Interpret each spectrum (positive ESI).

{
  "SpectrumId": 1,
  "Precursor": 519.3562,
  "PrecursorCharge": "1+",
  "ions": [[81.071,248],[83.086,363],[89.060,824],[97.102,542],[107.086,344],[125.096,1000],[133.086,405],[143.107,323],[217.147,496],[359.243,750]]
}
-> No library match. Formula: undetermined. By mass alone: 125.096 C8H13O+, 97.102 C7H13+, 89.060 C4H9O2+. RT = 275 s

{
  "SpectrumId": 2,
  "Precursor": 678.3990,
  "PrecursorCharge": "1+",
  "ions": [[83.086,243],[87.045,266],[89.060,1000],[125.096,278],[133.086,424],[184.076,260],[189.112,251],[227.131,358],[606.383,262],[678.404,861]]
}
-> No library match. Formula: undetermined. By mass alone: 125.096 C8H13O+, 89.060 C4H9O2+, 87.045 C4H7O2+. RT = 279 s

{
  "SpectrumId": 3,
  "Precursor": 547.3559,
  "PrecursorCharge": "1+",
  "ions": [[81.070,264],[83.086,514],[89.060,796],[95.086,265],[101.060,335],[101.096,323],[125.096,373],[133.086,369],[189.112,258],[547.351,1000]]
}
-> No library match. Formula: undetermined. By mass alone: 125.096 C8H13O+, 89.060 C4H9O2+, 83.086 C6H11+. RT = 288 s

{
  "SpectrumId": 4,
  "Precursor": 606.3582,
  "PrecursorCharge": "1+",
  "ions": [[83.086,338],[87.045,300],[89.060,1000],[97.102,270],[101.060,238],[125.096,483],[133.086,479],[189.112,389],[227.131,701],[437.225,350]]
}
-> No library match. Formula: undetermined. By mass alone: 125.096 C8H13O+, 89.060 C4H9O2+, 83.086 C6H11+. RT = 291 s

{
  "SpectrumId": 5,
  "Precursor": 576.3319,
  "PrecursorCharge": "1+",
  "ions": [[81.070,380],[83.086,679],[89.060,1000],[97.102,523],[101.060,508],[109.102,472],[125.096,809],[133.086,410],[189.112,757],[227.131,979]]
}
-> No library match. Formula: undetermined. By mass alone: 125.096 C8H13O+, 89.060 C4H9O2+, 83.086 C6H11+. RT = 295 s

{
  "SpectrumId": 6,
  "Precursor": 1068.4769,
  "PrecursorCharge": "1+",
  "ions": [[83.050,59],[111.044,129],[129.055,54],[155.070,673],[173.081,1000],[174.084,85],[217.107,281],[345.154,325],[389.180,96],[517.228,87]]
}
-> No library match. Formula: undetermined. By mass alone: 155.070 C8H11O3+, 111.044 C6H7O2+, 83.050 C5H7O+. RT = 296 s

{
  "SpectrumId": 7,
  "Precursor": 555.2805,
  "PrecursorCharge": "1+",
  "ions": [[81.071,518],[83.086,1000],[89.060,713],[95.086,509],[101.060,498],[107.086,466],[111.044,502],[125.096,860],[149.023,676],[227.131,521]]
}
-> Tentative composition C29H39N4O7+. This spectrum alone may not be enough to confirm it. RT = 303 s

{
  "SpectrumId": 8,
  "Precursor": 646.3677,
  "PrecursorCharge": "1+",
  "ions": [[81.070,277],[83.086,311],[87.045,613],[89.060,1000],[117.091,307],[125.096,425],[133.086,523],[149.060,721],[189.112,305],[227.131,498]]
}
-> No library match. Formula: undetermined. By mass alone: 125.096 C8H13O+, 89.060 C4H9O2+, 87.045 C4H7O2+. RT = 303 s

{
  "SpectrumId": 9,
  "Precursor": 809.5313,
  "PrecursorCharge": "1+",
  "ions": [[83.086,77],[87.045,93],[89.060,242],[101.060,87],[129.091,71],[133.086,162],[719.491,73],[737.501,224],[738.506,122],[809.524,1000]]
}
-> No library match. Formula: undetermined. By mass alone: 101.060 C5H9O2+, 89.060 C4H9O2+, 87.045 C4H7O2+. RT = 309 s

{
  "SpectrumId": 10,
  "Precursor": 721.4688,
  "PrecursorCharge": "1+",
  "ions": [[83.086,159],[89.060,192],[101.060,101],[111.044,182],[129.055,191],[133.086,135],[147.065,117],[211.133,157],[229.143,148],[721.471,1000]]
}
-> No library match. Formula: undetermined. By mass alone: 129.055 C6H9O3+, 111.044 C6H7O2+, 89.060 C4H9O2+. RT = 314 s

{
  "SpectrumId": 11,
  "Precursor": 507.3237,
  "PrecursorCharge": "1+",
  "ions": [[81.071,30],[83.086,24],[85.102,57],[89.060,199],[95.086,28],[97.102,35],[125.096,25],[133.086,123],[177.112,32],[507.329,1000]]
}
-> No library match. Formula: undetermined. By mass alone: 97.102 C7H13+, 89.060 C4H9O2+, 85.102 C6H13+. RT = 331 s

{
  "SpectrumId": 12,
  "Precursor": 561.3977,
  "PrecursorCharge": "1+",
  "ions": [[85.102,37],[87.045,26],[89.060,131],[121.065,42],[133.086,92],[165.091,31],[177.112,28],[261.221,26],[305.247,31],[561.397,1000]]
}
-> [M+Na]+ of C28H58O9; a weak lead is Octaethylene glycol monododecyl ether, CCCCCCCCCCCCOCCOCCOCCOCCOCCOCCOCCOCCO or something close to it. This ion alone may not settle the call. RT = 331 s

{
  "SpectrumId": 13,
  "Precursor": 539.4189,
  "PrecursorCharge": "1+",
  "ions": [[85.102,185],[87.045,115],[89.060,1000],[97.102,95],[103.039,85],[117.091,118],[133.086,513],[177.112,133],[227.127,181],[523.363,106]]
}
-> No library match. Tentative formulas, best first: C27H60N2O6P+ (95% of fragment height). By mass alone: 117.091 C6H13O2+, 89.060 C4H9O2+, 85.102 C6H13+. RT = 332 s

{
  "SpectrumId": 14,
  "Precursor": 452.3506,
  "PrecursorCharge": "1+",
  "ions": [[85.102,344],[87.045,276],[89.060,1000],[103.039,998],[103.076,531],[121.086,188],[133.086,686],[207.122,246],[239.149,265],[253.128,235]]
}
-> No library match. Formula: undetermined. By mass alone: 103.076 C5H11O2+, 103.039 C4H7O3+, 89.060 C4H9O2+. RT = 339 s

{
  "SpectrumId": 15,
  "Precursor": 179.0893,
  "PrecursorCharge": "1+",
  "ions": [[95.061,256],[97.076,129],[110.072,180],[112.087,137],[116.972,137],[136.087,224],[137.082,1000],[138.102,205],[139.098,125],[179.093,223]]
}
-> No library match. Formula: undetermined. By mass alone: 112.087 C5H10N3+, 110.072 C5H8N3+, 95.061 C5H7N2+. RT = 412 s

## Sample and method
Source given for the study: environmental samples
MS platform: Q Exactive
Preparation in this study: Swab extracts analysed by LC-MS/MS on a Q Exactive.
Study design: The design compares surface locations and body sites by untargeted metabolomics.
Area: back
Material: car surface swab
Title: MS Human habitat Group 3
